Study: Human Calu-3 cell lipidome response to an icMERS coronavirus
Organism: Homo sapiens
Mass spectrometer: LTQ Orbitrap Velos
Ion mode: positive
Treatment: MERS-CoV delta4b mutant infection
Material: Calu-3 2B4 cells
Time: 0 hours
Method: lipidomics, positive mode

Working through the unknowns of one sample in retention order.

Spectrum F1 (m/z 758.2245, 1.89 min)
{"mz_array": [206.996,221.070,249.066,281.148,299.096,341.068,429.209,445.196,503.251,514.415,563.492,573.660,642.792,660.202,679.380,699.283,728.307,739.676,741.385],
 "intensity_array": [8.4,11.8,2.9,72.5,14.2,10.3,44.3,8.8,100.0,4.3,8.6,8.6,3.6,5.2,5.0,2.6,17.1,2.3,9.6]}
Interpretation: Best ion formula, uncertain: C36H40NO17+. This scan alone may not settle the call. Estimated probability 0.68.
Peak assignments: 299.096 = C10H19O10+; 341.068 = C21H11NO4+•; 429.209 = C31H27NO+•

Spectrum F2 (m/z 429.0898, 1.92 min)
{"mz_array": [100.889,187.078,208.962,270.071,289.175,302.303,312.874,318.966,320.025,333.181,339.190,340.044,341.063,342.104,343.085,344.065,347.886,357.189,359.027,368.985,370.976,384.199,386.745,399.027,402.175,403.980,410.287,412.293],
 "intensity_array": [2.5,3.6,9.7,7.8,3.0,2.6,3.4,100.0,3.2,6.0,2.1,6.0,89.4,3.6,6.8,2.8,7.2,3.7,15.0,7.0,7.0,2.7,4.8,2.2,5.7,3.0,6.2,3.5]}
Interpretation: Likely siloxane background ion. This scan alone may not settle the call. Estimated probability 0.85.

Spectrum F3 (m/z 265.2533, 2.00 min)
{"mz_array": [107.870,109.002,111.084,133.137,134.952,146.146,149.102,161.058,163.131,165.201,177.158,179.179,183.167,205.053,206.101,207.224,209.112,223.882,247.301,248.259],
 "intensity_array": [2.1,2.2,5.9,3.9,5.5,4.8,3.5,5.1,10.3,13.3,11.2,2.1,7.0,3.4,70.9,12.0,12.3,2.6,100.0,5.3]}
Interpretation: Best ion formula, uncertain: C18H33O+. This scan alone may not settle the call. Much of the strong signal is not assigned to this ion.

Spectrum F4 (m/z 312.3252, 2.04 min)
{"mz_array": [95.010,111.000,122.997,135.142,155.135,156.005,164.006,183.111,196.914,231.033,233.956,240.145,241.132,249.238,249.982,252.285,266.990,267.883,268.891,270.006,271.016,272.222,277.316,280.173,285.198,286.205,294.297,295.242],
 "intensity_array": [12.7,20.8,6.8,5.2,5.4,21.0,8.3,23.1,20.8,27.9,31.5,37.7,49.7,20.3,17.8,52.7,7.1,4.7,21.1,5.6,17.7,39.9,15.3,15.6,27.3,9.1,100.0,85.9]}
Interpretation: Best ion formula, uncertain: C20H42NO+. This scan alone may not settle the call. Much of the strong signal is not assigned to this ion.

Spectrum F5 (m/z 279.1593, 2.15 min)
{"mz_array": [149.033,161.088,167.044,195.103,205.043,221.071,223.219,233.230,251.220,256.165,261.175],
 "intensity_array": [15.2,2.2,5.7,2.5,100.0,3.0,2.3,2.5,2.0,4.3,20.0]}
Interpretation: Best ion formula, uncertain: C16H23O4+. This scan alone may not settle the call. Much of the strong signal is not assigned to this ion.

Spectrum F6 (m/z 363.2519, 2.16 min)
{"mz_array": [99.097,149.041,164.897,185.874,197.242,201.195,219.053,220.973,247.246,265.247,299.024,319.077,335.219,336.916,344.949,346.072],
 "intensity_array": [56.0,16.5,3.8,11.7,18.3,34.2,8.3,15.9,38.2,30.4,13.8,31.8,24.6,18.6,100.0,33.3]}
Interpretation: Best ion formula, uncertain: C22H35O4+. This scan alone may not settle the call. Much of the strong signal is not assigned to this ion.

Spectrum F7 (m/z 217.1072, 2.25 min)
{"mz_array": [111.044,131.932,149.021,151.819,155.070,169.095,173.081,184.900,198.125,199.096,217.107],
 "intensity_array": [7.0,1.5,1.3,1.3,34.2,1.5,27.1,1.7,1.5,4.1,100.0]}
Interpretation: Best ion formula, uncertain: C10H17O5+. The call may need more than this one scan. Estimated probability 0.72.
Peak assignments: 111.044 = C6H7O2+ loss of C4H10O3; 155.070 = C8H11O3+ loss of C2H6O2; 173.081 = C8H13O4+ loss of C2H4O; 199.096 = C10H15O4+ loss of H2O; 217.107 = C10H17O5+ precursor
Ranked candidates: 0.09 bis(2-hydroxyethyl) hexanedioate, O=C(CCCCC(=O)OCCO)OCCO as [M+H-H2O]+; 0.09 Lactone G (AA-DEG), O=C1CCCCC(=O)OCCOCCO1 as [M+H]+; 0.06 6-[2-(2-hydroxyethoxy)ethoxy]-6-oxohexanoic acid, O=C(O)CCCCC(=O)OCCOCCO as [M+H-H2O]+; 0.76 none of these

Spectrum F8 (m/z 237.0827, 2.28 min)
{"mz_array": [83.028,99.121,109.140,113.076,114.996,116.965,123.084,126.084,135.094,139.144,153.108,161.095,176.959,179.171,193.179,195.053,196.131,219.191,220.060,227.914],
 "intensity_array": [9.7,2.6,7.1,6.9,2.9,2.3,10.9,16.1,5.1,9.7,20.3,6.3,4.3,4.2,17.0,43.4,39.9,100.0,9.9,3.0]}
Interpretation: Probably not a sample metabolite as such: calcium adduct ion, CaC8H21O3S+. This scan alone may not settle the call. Estimated probability 0.91.

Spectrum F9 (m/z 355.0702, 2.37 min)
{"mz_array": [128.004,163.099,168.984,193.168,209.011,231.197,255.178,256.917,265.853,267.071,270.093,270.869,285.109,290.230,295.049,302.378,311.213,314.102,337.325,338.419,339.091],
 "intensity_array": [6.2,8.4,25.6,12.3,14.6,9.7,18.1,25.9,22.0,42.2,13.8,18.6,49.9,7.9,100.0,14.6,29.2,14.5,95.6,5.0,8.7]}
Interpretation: Likely siloxane background ion. This scan alone may not settle the call. Estimated probability 0.93.

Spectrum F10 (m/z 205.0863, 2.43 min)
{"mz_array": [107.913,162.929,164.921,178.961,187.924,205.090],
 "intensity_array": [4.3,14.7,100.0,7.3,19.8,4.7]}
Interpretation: Likely inorganic or metal-containing ion. Estimated probability 0.80.

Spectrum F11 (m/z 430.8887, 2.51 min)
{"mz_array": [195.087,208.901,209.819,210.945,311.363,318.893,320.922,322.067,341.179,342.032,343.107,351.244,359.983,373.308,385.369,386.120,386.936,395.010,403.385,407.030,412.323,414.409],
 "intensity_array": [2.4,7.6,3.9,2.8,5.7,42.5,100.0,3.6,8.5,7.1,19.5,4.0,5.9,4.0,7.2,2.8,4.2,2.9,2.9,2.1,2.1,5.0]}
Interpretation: Likely inorganic or metal-containing ion. This scan alone may not settle the call. Estimated probability 0.78.

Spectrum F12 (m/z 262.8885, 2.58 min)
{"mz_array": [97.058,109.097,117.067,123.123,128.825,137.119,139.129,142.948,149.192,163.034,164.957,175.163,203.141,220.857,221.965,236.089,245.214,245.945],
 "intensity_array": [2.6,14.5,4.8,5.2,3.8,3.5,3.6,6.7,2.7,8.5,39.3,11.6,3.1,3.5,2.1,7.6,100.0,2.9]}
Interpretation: Likely inorganic or metal-containing ion. This scan alone may not settle the call. Estimated probability 0.78.

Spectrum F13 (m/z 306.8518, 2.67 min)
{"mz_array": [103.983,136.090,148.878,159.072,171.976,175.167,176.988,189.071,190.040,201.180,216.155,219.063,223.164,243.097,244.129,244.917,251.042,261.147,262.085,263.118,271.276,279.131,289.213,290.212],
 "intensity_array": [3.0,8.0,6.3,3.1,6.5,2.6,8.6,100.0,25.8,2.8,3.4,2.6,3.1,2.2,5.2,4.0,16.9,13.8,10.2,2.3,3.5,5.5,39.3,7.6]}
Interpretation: Likely inorganic or metal-containing ion. This scan alone may not settle the call. Estimated probability 0.78.

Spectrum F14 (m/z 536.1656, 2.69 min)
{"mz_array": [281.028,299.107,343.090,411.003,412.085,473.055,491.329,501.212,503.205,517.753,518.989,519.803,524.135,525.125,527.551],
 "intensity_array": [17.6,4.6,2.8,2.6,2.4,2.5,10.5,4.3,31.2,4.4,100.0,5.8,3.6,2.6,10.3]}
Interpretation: Likely siloxane background ion. This scan alone may not settle the call. Estimated probability 0.93.

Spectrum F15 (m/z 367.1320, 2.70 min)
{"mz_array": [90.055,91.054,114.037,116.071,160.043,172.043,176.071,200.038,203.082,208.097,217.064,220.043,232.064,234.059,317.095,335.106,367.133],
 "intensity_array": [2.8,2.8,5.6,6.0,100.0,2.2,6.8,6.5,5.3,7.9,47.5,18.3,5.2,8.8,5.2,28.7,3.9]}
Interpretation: [M+H]+ of C17H22N2O5S, probably COC(=O)C(NC(=O)Cc1ccccc1)C1NC(C(=O)O)C(C)(C)S1. Estimated probability 0.72.
Peak assignments: 114.037 = C5H8NS+; 116.071 = C5H10NO2+; 160.043 = C6H10NO2S+; 176.071 = C10H10NO2+ loss of C7H13NO3S; 200.038 = C8H10NO3S+ loss of C9H13NO2; 203.082 = C11H11N2O2+ loss of C6H12O3S; 208.097 = C11H14NO3+ loss of C6H9NO2S; 220.043 = C11H10NO2S+ loss of C6H13NO3; 232.064 = C9H14NO4S+ loss of C8H9NO; 234.059 = C12H12NO2S+ loss of C5H11NO3; 317.095 = C16H17N2O3S+ loss of CH6O2; 335.106 = C16H19N2O4S+ loss of CH4O; 367.133 = C17H23N2O5S+ precursor
Ranked candidates for C17H22N2O5S [M+H]+: 0.72 COC(=O)C(NC(=O)Cc1ccccc1)C1NC(C(=O)O)C(C)(C)S1; 0.28 none of these

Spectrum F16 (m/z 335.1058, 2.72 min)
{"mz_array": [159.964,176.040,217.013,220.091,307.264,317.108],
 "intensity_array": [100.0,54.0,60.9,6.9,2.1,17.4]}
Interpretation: Best ion formula, uncertain: C16H19N2O4S+. This scan alone may not settle the call. Much of the strong signal is not assigned to this ion.

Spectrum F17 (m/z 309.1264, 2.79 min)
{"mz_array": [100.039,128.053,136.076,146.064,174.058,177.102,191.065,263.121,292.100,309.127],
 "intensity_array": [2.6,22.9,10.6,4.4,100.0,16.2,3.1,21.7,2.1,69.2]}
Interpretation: [M+H]+ of C15H20N2O3S, probably benzylpenilloic acid, CC1(C)SC(CNC(=O)Cc2ccccc2)NC1C(=O)O. Class: Carboxylic acids and derivatives. Estimated probability 0.78.
Peak assignments: 128.053 = C6H10NS+ loss of C9H11NO3; 136.076 = C8H10NO+ loss of C7H11NO2S; 146.064 = C6H12NOS+ loss of C9H9NO2; 174.058 = C7H12NO2S+ loss of C8H9NO; 177.102 = C10H13N2O+ loss of C5H8O2S; 263.121 = C14H19N2OS+ loss of CH2O2; 309.127 = C15H21N2O3S+ precursor
Ranked candidates for C15H20N2O3S [M+H]+: 0.78 benzylpenilloic acid, CC1(C)SC(CNC(=O)Cc2ccccc2)NC1C(=O)O; 0.22 none of these

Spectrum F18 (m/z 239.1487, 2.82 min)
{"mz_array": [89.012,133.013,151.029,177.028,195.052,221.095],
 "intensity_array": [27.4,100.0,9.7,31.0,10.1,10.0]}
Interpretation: Ion formula C10H23O6+; adduct and structure open. This scan alone may not settle the call. Much of the strong signal is not assigned to this ion.

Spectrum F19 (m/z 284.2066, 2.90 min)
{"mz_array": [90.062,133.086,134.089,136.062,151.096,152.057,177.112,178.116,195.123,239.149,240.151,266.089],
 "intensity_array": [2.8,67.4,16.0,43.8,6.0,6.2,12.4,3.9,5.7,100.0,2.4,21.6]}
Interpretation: Best ion formula, uncertain: C12H30NO6+. Estimated probability 0.66.
Peak assignments: 133.086 = C6H13O3+ loss of C6H17NO3; 151.096 = C6H15O4+ loss of C6H15NO2; 195.123 = C8H19O5+ loss of C4H11NO; 239.149 = C10H23O6+ loss of C2H7N
